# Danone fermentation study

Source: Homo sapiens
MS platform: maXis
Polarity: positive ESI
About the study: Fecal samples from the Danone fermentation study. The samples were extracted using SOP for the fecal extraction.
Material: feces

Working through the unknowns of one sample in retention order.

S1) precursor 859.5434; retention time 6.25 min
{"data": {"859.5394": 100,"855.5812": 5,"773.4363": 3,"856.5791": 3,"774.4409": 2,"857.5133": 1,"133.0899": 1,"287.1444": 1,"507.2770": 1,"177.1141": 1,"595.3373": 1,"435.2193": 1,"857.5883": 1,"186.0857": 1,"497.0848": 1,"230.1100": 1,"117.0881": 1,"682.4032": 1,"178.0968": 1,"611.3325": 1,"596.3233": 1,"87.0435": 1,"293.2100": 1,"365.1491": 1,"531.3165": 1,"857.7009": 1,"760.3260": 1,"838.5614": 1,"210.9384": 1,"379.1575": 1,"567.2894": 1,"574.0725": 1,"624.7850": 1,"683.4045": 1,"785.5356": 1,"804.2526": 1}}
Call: Tentative composition C43H80NaO15+. A better scan would help confirm this.

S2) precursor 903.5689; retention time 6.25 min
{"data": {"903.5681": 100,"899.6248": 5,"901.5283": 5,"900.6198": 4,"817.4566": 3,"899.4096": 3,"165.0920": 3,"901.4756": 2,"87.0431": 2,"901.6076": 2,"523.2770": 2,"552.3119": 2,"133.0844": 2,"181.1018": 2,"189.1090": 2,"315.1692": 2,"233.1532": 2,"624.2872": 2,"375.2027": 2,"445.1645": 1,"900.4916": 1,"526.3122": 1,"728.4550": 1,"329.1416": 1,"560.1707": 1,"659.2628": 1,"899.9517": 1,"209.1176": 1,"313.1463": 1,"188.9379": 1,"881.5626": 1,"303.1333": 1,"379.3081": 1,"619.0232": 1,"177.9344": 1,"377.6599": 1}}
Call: Tentative composition C45H84NaO16+. This ion alone may not settle the call.

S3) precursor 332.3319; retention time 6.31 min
{"data": {"332.3333": [100, "precursor"],"149.0590": 23,"240.2687": [19, "C16H34N+ loss of C7H8"],"91.0547": [19, "C7H7+"],"150.0626": 4,"241.2726": 3,"105.0341": 1,"284.0861": 1,"297.2341": 1,"194.1000": 1,"240.8965": 1,"141.8425": 1,"240.0834": 1,"319.0052": 1,"123.1155": 1,"212.2396": 1,"119.0848": 1,"125.1127": 1,"121.1006": 1,"193.0876": 1,"242.8672": 1,"330.6870": 1,"92.0591": 1,"147.1194": 1,"175.1474": 1,"195.1074": 1,"312.3315": 1,"315.2663": 1,"330.3051": 1}}
Call: Composition C23H42N+; not identified further. Class: Benzene and substituted derivatives. A better scan would help confirm this. (p = 0.97)

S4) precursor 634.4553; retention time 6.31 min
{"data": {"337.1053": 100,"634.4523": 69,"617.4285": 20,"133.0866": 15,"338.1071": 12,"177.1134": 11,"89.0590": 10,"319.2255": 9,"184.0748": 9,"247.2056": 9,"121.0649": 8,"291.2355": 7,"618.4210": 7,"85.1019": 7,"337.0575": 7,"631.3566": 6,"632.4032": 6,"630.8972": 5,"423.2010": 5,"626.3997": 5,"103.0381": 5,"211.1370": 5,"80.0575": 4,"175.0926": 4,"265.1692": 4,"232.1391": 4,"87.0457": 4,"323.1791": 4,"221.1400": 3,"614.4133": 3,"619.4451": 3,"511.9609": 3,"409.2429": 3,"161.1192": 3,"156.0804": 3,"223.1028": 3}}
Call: Tentative composition C33H64NO10+. A better scan would help confirm this.

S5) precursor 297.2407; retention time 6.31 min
{"data": {"279.2321": [100, "C18H31O2+ loss of H2O"],"183.1379": [31, "C11H19O2+"],"153.1287": [30, "C10H17O+"],"251.2366": [25, "C17H31O+ loss of CH2O2"],"280.2391": 21,"297.2421": [20, "precursor"],"261.2180": 12,"83.0853": [11, "C6H11+"],"81.0696": [11, "C6H9+"],"121.1013": [10, "C9H13+"],"97.1018": [9, "C7H13+"],"135.1156": 9,"243.2083": 8,"95.0860": [8, "C7H11+"],"181.1578": 8,"149.1350": 7,"133.1005": 7,"125.0974": 7,"97.0676": 7,"136.1208": 7,"189.1134": 7,"109.1026": 6,"167.1069": [6, "C10H15O2+"],"195.1369": 6,"137.1331": [6, "C10H17+"],"173.1212": 5,"233.2298": 5,"107.0856": [5, "C8H11+"],"125.1314": 5,"119.0845": 4,"169.1594": 4,"111.0787": 4,"123.1169": 4,"209.1566": 4,"263.2326": 4,"171.1076": 4}}
Call: Ion C18H33O3+, likely [M+H]+ of C18H32O3; structure open. (p = 0.82)

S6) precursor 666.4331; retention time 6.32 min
{"data": {"184.0736": [100, "C5H15NO4P+"],"666.4340": [86, "precursor"],"663.4645": 53,"664.4639": 22,"125.0015": 7,"133.0869": [6, "C6H13O3+"],"177.1148": 6,"185.0757": 6,"89.0586": 5,"221.1408": 4,"265.1644": 4,"657.4186": 4,"166.0885": 3,"243.1569": 3,"657.9124": 3,"365.1389": 3,"225.1332": 3,"353.2632": 3,"125.0976": 2,"496.3421": 2,"85.1014": 2,"662.8875": 2,"192.0870": 2,"337.1096": 2,"342.2049": 2,"653.3848": 2,"663.9489": 2,"449.2562": 2}}
Call: Likely the lipid PC 25:1;O2 (C33H64NO10P, [M+H]+). A better scan would help confirm this. (p = 0.77)

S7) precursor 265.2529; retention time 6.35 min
{"data": {"265.2542": [100, "precursor"],"247.2414": [43, "C18H31+ loss of H2O"],"81.0701": [19, "C6H9+"],"83.0845": 14,"109.1015": [13, "C8H13+"],"95.0864": [12, "C7H11+"],"97.1012": [10, "C7H13+"],"135.1160": 10,"248.2414": 9,"123.1160": 9,"93.0679": 8,"97.0650": [8, "C6H9O+"],"121.1025": [8, "C9H13+"],"137.1314": 7,"149.1343": 6,"85.1015": [6, "C6H13+"],"111.1151": 5,"107.0861": [4, "C8H11+"],"121.0617": 4,"177.1605": 4,"111.0798": [3, "C7H11O+"],"163.1477": [3, "C12H19+"],"210.2010": 3,"139.1460": 3,"153.1243": 3,"154.1383": 3,"181.1573": 3,"82.0740": 2,"139.1145": 2,"125.0980": 2,"249.1349": 2,"259.1193": 2,"124.1211": 2,"181.1375": 2,"87.0773": 2,"193.1919": 2}}
Call: Composition C18H33O+; not identified further. Class: Fatty Acyls. (p = 1.00)

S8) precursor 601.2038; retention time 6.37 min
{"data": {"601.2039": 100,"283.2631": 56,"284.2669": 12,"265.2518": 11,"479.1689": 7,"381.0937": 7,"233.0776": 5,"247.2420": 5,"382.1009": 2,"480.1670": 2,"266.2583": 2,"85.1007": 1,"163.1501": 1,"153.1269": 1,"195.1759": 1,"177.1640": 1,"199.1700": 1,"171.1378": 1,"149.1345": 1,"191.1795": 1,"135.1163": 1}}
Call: Tentative composition C32H34NaO10+. A better scan would help confirm this.

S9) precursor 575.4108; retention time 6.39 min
{"data": {"575.4143": [100, "precursor"],"573.3957": 19,"149.0602": [17, "C9H9O2+"],"163.0762": [8, "C10H11O2+"],"193.0864": [3, "C11H13O3+"],"573.8466": 3,"133.0854": [2, "C6H13O3+"],"105.0337": [2, "C7H5O+"],"337.1026": 2,"338.1058": 2,"399.1442": 2,"573.3427": 2,"164.0782": 1,"341.0990": 1,"150.0640": 1,"365.1312": 1,"429.2513": 1,"572.4526": 1,"166.0896": 1,"366.1422": 1,"537.3486": 1,"177.1080": 1,"89.0588": 1,"555.4318": 1,"163.0122": 1,"561.3980": [1, "C28H58NaO9+ loss of CH2"],"101.0563": 1,"399.3296": 1,"452.2828": 1,"528.3657": 1,"572.8693": 1,"384.2345": 1,"411.2468": 1,"572.7373": 1,"155.0887": 1,"453.9442": 1}}
Call: Tentative composition C29H60NaO9+. This ion alone may not settle the call. (p = 0.57)

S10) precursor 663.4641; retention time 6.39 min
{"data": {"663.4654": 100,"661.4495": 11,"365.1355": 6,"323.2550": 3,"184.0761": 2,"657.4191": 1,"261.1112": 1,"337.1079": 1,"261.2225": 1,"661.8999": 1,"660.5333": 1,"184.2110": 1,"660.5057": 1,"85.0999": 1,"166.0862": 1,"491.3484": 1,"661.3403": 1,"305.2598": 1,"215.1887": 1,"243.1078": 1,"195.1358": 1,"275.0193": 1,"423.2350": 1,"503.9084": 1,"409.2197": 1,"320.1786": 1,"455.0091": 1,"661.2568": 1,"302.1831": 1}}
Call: Tentative composition C33H68NaO11+. This ion alone may not settle the call.

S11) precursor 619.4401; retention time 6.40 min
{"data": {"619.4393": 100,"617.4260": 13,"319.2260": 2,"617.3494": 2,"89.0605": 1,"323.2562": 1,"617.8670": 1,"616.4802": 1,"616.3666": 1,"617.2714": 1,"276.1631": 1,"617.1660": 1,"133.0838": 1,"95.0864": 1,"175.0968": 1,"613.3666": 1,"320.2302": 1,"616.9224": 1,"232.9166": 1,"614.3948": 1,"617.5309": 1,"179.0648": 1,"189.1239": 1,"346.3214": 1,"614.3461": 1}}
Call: Tentative composition C31H64NaO10+. This ion alone may not settle the call.

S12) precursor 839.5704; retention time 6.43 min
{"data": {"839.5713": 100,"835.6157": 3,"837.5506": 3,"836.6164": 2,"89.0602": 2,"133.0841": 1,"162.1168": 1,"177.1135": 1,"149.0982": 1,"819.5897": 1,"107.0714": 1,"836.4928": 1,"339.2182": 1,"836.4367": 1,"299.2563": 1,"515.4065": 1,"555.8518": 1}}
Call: Tentative composition C41H84NaO15+. This ion alone may not settle the call.

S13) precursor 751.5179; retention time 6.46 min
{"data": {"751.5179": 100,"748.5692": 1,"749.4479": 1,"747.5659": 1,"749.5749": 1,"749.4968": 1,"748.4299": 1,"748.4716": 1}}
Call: Tentative composition C37H76NaO13+. This ion alone may not settle the call.

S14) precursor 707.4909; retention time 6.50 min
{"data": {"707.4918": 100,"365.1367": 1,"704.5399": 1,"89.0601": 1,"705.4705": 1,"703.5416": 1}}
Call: Tentative composition C35H72NaO12+. This ion alone may not settle the call.

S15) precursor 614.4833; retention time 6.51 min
{"data": {"614.4846": [100, "precursor"],"133.0865": [25, "C6H13O3+"],"597.4556": [22, "C31H65O10+ loss of NH3"],"89.0599": [21, "C4H9O2+"],"177.1137": 12,"598.4648": 8,"85.1017": [7, "C6H13+"],"271.2664": 4,"99.1162": [3, "C7H15+"],"111.1166": [3, "C8H15+"],"416.2555": 2,"134.0851": 2,"415.2577": 2,"553.4289": 2,"221.1357": 2,"599.4685": 2,"239.1486": [2, "C10H23O6+"],"597.3517": 2,"315.2946": 1,"127.1467": 1,"117.0905": [1, "C6H13O2+"],"612.4781": 1,"125.1326": [1, "C9H17+"],"576.0304": 1,"175.0956": 1,"497.1811": 1,"83.0846": 1,"178.1153": 1,"265.1700": 1,"165.1346": 1,"195.1198": 1,"207.1397": [1, "C13H19O2+"],"272.2832": 1,"337.1022": 1,"415.2180": 1,"509.4042": [1, "C27H57O8+"]}}
Call: [M+NH4]+ of C31H64O10; a weak lead is CCCCCCCCCCCCCOCCOCCOCCOCCOCCOCCOCCOCCOCCO or something close to it. Class: Organooxygen compounds. (p = 0.51).
Chance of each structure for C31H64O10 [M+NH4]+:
- CCCCCCCCCCCCCOCCOCCOCCOCCOCCOCCOCCOCCOCCO, p=0.37
- CC(C)CCCCCCCCCCOCCOCCOCCOCCOCCOCCOCCOCCOCCO, p=0.06
- CCCCCCCCCCC(C)COCCOCCOCCOCCOCCOCCOCCOCCOCCO, p=0.04
- something else, p=0.53

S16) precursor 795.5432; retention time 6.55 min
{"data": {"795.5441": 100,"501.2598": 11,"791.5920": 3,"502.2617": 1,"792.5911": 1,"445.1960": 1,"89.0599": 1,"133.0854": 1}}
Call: Tentative composition C39H80NaO14+. This ion alone may not settle the call.
